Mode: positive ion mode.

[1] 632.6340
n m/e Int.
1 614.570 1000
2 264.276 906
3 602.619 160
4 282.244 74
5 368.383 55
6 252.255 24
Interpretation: Ion formula probably C42H82NO2+. This scan alone may not settle the call. Much of the strong signal is not assigned to this ion. RT 25.2 min.

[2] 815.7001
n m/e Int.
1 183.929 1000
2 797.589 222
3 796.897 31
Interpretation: Ion formula probably C47H96N2O6P+. Much of the strong signal is not assigned to this ion. RT 25.4 min.

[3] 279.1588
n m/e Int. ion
1 149.023 1000 C8H5O3+
Interpretation: Ion C16H23O4+, likely [M+H]+ of C16H22O4; structure open. Likely class: Benzene and substituted derivatives. (p = 0.78). RT 24.7 min.
Ranked candidates for C16H22O4 [M+H]+: Dibutyl phthalate, CCCCOC(=O)c1ccccc1C(=O)OCCCC (0.27) | Diisobutyl phthalate, CC(C)COC(=O)c1ccccc1C(=O)OCC(C)C (0.07) | Octyl hydrogen phthalate, CCCCCCCCOC(=O)c1ccccc1C(=O)O (0.07) | something else (0.59)

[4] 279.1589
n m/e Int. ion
1 149.024 1000 C8H5O3+
Interpretation: Ion C16H23O4+, likely [M+H]+ of C16H22O4; structure open. Likely class: Benzene and substituted derivatives. (p = 0.78). RT 25.4 min.
Ranked candidates for C16H22O4 [M+H]+: Dibutyl phthalate, CCCCOC(=O)c1ccccc1C(=O)OCCCC (0.27) | Octyl hydrogen phthalate, CCCCCCCCOC(=O)c1ccccc1C(=O)O (0.05) | Diisobutyl phthalate, CC(C)COC(=O)c1ccccc1C(=O)OCC(C)C (0.05) | something else (0.63)

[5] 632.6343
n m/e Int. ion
1 614.601 1000 C42H78O2+•
2 264.227 753
3 602.598 151
4 282.226 72
5 368.384 59
6 613.696 58
7 615.591 39
8 252.249 24
Interpretation: Probably Cer 42:1;O2, C42H83NO3, as [M+H-H2O]+. This scan alone may not settle the call. (p = 0.75). RT 25.4 min.

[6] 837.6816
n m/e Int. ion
1 654.617 1000
2 778.609 453 C44H86NNaO6P+ (loss of C3H9N)
3 146.982 112 C2H5NaO4P+
4 655.622 75
5 837.683 39 C47H95N2NaO6P+ precursor
6 779.615 35
7 614.624 26
8 632.636 25
Interpretation: Probably SM 42:1;O2, C47H95N2O6P, as [M+Na]+. (p = 0.83). RT 24.6 min.

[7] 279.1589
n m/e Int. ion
1 149.024 1000 C8H5O3+
2 279.156 45 C16H23O4+ precursor
Interpretation: Ion C16H23O4+, likely [M+H]+ of C16H22O4; structure open. Likely class: Benzene and substituted derivatives. (p = 0.78). RT 25.0 min.
Ranked candidates for C16H22O4 [M+H]+: Dibutyl phthalate, CCCCOC(=O)c1ccccc1C(=O)OCCCC (0.27) | Diisobutyl phthalate, CC(C)COC(=O)c1ccccc1C(=O)OCC(C)C (0.07) | Octyl hydrogen phthalate, CCCCCCCCOC(=O)c1ccccc1C(=O)O (0.06) | something else (0.60)

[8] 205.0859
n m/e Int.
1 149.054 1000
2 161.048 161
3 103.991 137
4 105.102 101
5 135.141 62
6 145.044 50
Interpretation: Ion formula probably C12H13O3+. This scan alone may not settle the call. Much of the strong signal is not assigned to this ion. RT 25.4 min.

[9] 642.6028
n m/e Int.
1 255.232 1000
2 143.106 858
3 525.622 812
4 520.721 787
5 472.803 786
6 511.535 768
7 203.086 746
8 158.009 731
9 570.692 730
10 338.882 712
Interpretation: Ion formula C39H80NO5+; adduct and structure open. RT 24.9 min.

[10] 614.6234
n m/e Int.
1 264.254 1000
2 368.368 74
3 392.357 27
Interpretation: Ion formula probably C42H80NO+. This scan alone may not settle the call. Much of the strong signal is not assigned to this ion. RT 25.2 min.

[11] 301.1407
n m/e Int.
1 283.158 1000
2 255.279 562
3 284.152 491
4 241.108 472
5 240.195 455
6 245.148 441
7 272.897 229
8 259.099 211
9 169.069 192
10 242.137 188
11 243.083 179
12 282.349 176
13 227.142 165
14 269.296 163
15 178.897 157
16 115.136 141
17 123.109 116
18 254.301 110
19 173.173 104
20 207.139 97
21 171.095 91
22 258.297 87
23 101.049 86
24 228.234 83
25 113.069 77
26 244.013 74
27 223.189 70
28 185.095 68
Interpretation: Ion formula probably C16H22NaO4+. This scan alone may not settle the call. Much of the strong signal is not assigned to this ion. RT 25.5 min.

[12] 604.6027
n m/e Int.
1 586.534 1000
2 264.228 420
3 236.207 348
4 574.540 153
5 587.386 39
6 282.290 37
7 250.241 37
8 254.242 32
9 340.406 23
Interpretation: Ion formula C40H78NO2+; adduct and structure open. This scan alone may not settle the call. Much of the strong signal is not assigned to this ion. RT 24.6 min.

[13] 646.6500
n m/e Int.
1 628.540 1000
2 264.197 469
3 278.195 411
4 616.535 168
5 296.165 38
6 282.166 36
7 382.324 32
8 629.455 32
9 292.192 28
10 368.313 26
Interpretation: Ion formula C43H84NO2+; adduct and structure open. This scan alone may not settle the call. Much of the strong signal is not assigned to this ion. RT 25.5 min.

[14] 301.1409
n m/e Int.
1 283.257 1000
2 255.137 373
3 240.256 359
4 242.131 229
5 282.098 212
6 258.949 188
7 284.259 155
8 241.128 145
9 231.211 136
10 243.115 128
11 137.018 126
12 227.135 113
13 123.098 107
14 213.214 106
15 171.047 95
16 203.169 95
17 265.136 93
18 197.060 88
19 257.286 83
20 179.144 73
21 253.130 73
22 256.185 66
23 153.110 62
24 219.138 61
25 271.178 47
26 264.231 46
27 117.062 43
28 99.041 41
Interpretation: Ion formula probably C16H22NaO4+. Much of the strong signal is not assigned to this ion. RT 24.7 min.

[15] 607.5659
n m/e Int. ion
1 607.567 1000 C39H75O4+ precursor
2 95.086 309 C7H11+
3 109.101 224 C8H13+
4 267.269 159 C18H35O+
5 97.101 158 C7H13+
6 123.117 147 C9H15+
7 111.117 99 C8H15+
8 137.133 79 C10H17+
9 249.258 42 C18H33+
10 151.149 30 C11H19+
11 125.133 22 C9H17+
12 268.272 18
13 165.164 17 C12H21+
14 495.267 16
15 179.180 14 C13H23+
16 193.195 13 C14H25+
17 96.089 13
18 110.104 11
19 124.120 7
20 250.262 6
Interpretation: Ion formula C39H75O4+; adduct and structure open. Likely class: Glycerolipids. (p = 1.00). RT 24.9 min.

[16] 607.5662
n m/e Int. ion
1 607.566 1000 C39H75O4+ precursor
2 95.085 413 C7H11+
3 109.101 307 C8H13+
4 97.101 212 C7H13+
5 123.117 191 C9H15+
6 267.268 159 C18H35O+
7 111.117 123 C8H15+
8 137.133 91 C10H17+
9 495.266 84
10 249.258 51 C18H33+
11 151.148 40 C11H19+
12 125.132 28 C9H17+
13 439.202 27
14 165.165 17 C12H21+
15 193.194 16
16 551.330 13
17 179.180 12
18 207.211 9
Interpretation: Ion formula C39H75O4+; adduct and structure open. Likely class: Glycerolipids. (p = 1.00). RT 25.0 min.

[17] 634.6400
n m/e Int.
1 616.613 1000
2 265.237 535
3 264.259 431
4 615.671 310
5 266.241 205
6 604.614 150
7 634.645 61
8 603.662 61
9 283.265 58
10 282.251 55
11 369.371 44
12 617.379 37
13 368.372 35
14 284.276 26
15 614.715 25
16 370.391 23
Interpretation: Ion formula probably C42H82NO2+. The selected precursor is its M+2 isotope peak. RT 25.2 min.

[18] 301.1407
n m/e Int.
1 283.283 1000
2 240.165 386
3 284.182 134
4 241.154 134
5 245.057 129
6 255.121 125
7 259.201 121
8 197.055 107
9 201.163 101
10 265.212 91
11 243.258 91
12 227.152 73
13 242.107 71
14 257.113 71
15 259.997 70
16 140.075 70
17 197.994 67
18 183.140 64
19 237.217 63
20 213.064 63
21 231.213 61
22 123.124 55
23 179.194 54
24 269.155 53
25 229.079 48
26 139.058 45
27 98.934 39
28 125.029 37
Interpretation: Ion formula probably C16H22NaO4+. This scan alone may not settle the call. Much of the strong signal is not assigned to this ion. RT 24.9 min.

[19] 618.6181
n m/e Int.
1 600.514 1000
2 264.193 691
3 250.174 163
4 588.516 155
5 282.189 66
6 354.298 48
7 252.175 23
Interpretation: Ion formula C41H80NO2+; adduct and structure open. This scan alone may not settle the call. Much of the strong signal is not assigned to this ion. RT 24.9 min.

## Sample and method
Source: Homo sapiens
Mass spectrometer: LTQ Velos ETD
Study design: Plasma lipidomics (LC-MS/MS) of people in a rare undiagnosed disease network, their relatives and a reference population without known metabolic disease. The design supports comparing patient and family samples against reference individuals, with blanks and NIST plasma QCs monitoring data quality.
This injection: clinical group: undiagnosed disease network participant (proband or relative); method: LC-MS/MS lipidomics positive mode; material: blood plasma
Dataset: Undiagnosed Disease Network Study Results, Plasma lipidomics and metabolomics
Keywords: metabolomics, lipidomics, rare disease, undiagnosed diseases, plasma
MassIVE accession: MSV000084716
